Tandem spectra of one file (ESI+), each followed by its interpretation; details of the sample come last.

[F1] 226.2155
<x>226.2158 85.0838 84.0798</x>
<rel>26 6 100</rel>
<annotation>"C14H28NO+ (precursor)" "" "C5H10N+"</annotation>
Result: Tentative composition C14H28NO+. This ion alone may not settle the call. Confidence 0.78. It comes off at 434 s.

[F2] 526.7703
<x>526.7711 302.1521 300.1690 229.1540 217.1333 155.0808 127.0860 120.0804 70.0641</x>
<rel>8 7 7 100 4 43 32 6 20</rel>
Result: By mass alone: 155.0808 C7H11N2O2+, 127.0860 C6H11N2O+, 120.0804 C8H10N+, 70.0641 C4H8N+. It comes off at 344 s.

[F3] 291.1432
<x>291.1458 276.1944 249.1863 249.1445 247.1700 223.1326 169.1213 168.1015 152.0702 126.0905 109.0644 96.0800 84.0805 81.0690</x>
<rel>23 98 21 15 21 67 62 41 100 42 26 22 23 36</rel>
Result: By mass alone: 169.1213 C10H17O2+, 168.1015 C9H14NO2+, 152.0702 C8H10NO2+, 126.0905 C7H12NO+, 109.0644 C7H9O+, 96.0800 C6H10N+, 84.0805 C5H10N+, 81.0690 C6H9+. It comes off at 462 s.

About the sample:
Species: Burkholderia
Instrument: impact
Preparation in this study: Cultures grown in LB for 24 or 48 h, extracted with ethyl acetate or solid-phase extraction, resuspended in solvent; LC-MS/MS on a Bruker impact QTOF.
Run details: medium: LB; time: 48 h; strain: Burkholderia multivorans ATCC 17616; extract: ethyl acetate
Project: Burkholderia trimethoprim LB
MassIVE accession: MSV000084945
